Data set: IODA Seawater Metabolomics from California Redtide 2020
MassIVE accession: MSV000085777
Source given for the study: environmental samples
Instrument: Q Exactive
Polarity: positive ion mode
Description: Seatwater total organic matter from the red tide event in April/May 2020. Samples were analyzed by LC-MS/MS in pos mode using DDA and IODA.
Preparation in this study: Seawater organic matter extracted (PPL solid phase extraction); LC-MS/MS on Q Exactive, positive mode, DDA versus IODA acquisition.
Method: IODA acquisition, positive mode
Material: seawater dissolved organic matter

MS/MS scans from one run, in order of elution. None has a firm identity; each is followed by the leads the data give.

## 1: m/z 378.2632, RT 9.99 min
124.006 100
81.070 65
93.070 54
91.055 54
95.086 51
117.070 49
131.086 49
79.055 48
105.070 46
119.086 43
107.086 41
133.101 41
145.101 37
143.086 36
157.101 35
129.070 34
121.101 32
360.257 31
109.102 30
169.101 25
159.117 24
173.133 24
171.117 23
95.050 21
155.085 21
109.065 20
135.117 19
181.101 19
Likely formula C22H32O4 ([M+NH4]+, ion C22H36NO4+).
Structure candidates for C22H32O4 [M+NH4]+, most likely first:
Iloprost, CC#CCC(C)C(O)C=CC1C(O)CC2CC(=CCCCC(=O)O)CC21: 48%
not listed: 52%
Annotated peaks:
79.055 = C6H7+
81.070 = C6H9+
91.055 = C7H7+
93.070 = C7H9+
95.050 = C6H7O+
95.086 = C7H11+
105.070 = C8H9+
107.086 = C8H11+
109.065 = C7H9O+
109.102 = C8H13+
117.070 = C9H9+
119.086 = C9H11+
129.070 = C10H9+
135.117 = C10H15+
143.086 = C11H11+
155.085 = C12H11+
157.101 = C12H13+
159.117 = C12H15+
169.101 = C13H13+
171.117 = C13H15+
173.133 = C13H17+
181.101 = C14H13+

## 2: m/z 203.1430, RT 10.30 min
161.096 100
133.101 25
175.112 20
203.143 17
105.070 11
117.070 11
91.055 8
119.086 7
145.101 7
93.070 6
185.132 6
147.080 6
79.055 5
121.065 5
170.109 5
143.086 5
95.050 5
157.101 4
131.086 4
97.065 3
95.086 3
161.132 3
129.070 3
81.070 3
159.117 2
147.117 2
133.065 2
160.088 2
Ion formula C14H19O+; adduct and structure open. A better scan would help confirm this.
Annotated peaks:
79.055 = C6H7+
91.055 = C7H7+
93.070 = C7H9+
95.050 = C6H7O+
105.070 = C8H9+
117.070 = C9H9+
119.086 = C9H11+
121.065 = C8H9O+
143.086 = C11H11+
147.080 = C10H11O+
161.096 = C11H13O+
175.112 = C12H15O+
185.132 = C14H17+
203.143 = C14H19O+ (precursor)

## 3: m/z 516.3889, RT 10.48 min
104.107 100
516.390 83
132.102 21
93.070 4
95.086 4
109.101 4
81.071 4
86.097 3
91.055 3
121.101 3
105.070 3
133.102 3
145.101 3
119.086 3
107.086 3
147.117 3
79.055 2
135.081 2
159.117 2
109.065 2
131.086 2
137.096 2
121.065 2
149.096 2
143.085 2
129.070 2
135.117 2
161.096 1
[M+H]+ of C28H53NO7; a weak lead is LDGCC 18:1, CCCCCCCCC=CCCCCCCCC(=O)OCC(O)COC(OCC[N+](C)(C)C)C(=O)[O-] or something close to it. A better scan would help confirm this.
Structure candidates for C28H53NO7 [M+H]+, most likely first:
LDGCC 18:1, CCCCCCCCC=CCCCCCCCC(=O)OCC(O)COC(OCC[N+](C)(C)C)C(=O)[O-]: 58%
not listed: 42%
Annotated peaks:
104.107 = C5H14NO+
132.102 = C6H14NO2+
516.390 = C28H54NO7+ (precursor)

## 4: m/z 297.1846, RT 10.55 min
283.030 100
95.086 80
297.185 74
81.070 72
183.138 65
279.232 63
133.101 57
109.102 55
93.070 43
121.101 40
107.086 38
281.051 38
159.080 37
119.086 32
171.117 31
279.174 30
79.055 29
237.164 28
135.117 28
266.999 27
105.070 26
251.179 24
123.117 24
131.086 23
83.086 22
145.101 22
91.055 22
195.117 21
Ion formula C20H25O2+; adduct and structure open.
Annotated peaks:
79.055 = C6H7+
81.070 = C6H9+
83.086 = C6H11+
91.055 = C7H7+
93.070 = C7H9+
95.086 = C7H11+
105.070 = C8H9+
107.086 = C8H11+
109.102 = C8H13+
119.086 = C9H11+
123.117 = C9H15+
135.117 = C10H15+
159.080 = C11H11O+
171.117 = C13H15+
183.138 = C11H19O2+
195.117 = C15H15+
237.164 = C18H21+
251.179 = C19H23+
279.174 = C20H23O+
297.185 = C20H25O2+ (precursor)

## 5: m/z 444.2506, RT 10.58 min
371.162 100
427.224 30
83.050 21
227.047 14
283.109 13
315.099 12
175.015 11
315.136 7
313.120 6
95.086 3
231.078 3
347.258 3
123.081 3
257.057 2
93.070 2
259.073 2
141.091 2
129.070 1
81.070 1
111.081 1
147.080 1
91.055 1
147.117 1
Likely formula C22H35O6P ([M+NH4]+, ion C22H39NO6P+).
Structure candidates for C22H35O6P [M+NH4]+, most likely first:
CC1(C)OCC2(CO1)COP(=O)(Oc1ccc(C(C)(C)C)cc1C(C)(C)C)OC2 (in silico): 12%
not listed: 88%
Annotated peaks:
83.050 = C5H7O+
175.015 = C6H8O4P+
227.047 = C10H12O4P+
283.109 = C14H20O4P+
313.120 = C15H22O5P+
315.099 = C14H20O6P+
315.136 = C15H24O5P+
371.162 = C18H28O6P+
427.224 = C22H36O6P+

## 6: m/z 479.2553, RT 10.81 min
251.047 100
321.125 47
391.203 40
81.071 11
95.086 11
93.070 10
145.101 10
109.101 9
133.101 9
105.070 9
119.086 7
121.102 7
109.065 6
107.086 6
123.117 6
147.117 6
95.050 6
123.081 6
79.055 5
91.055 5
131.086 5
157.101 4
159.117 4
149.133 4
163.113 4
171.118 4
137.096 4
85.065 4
Formula candidates: C26H40O6P+ 0.51. Top candidate: [M+H]+ of C26H39O6P. Under C26H40O6P+: fragment formulas: 391.203 C22H32O4P+, 321.125 C17H22O4P+, 251.047 C12H12O4P+, 171.118 C13H15+, 163.113 C11H15O+, 159.117 C12H15+, 157.101 C12H13+, 149.133 C11H17+, 147.117 C11H15+, 137.096 C9H13O+, 123.117 C9H15+, 123.081 C8H11O+, 119.086 C9H11+, 109.101 C8H13+, 109.065 C7H9O+, 107.086 C8H11+, 105.070 C8H9+, 95.086 C7H11+, 95.050 C6H7O+, 93.070 C7H9+, 91.055 C7H7+, 85.065 C5H9O+, 81.071 C6H9+, 79.055 C6H7+.

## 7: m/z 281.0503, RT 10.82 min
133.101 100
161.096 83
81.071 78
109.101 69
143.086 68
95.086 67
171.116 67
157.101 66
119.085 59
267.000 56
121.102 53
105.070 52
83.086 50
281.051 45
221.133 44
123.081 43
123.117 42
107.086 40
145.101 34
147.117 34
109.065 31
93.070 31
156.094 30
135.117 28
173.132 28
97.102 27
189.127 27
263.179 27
Fragments with one fitting formula: 107.086 C8H11+.

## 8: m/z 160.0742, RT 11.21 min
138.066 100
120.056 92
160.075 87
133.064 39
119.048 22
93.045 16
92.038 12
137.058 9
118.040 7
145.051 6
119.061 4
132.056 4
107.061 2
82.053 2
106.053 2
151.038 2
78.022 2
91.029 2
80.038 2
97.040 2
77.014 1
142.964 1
Precursor loses HCN to 133.064. Fragments with one fitting formula: 145.051 C7H5N4+, 120.056 C6H6N3+, 118.040 C6H4N3+, 93.045 C5H5N2+.

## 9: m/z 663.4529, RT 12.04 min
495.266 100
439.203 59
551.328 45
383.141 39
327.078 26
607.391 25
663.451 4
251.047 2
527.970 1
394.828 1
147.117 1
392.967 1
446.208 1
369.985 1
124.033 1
Formula candidates: C42H64O4P+ 0.70. Top candidate: [M+H]+ of C42H63O4P. Under C42H64O4P+: fragments: 607.391 C38H56O4P+, 551.328 C34H48O4P+, 495.266 C30H40O4P+, 439.203 C26H32O4P+, 383.141 C22H24O4P+, 327.078 C18H16O4P+. Precursor loses C4H8 to 607.391.

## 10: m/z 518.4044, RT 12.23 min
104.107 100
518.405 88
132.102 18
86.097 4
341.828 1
[M+H]+ of C28H55NO7; a weak lead is LDGCC 18:0, CCCCCCCCCCCCCCCCCC(=O)OCC(O)COC(OCC[N+](C)(C)C)C(=O)[O-] or something close to it.
Structure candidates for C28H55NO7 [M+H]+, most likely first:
LDGCC 18:0, CCCCCCCCCCCCCCCCCC(=O)OCC(O)COC(OCC[N+](C)(C)C)C(=O)[O-]: 61%
not listed: 39%
Annotated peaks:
104.107 = C5H14NO+
132.102 = C6H14NO2+
518.405 = C28H56NO7+ (precursor)

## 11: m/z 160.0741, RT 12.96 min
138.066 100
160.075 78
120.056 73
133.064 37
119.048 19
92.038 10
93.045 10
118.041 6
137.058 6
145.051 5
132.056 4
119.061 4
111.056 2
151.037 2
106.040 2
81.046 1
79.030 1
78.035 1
Precursor loses HCN to 133.064. Fragments with one fitting formula: 120.056 C6H6N3+, 93.045 C5H5N2+.

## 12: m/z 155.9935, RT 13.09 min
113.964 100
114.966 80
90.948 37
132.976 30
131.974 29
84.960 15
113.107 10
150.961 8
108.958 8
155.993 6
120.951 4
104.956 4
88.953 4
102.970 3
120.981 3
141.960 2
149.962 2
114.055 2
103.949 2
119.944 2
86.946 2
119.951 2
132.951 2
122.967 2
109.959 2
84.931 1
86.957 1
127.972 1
Reads as inorganic or metal-containing ion.

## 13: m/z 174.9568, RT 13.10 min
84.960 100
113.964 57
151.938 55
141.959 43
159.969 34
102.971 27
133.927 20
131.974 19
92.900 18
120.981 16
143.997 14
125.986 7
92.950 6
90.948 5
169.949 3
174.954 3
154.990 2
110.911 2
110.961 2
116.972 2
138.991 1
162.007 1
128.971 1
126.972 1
Reads as inorganic or metal-containing ion.

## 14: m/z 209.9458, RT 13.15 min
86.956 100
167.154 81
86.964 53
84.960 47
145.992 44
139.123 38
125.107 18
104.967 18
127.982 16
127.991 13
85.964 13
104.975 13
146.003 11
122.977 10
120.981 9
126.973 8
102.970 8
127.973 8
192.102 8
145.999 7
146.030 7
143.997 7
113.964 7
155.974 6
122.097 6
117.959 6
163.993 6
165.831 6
Reads as inorganic or metal-containing ion. A better scan would help confirm this.

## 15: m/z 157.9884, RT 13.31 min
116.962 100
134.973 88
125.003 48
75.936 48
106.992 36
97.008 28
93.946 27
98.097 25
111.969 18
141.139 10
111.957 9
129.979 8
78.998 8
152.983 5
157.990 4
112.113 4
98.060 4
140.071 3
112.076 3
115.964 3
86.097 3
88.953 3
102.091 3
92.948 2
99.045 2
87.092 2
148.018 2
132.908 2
Reads as inorganic or metal-containing ion. A better scan would help confirm this.
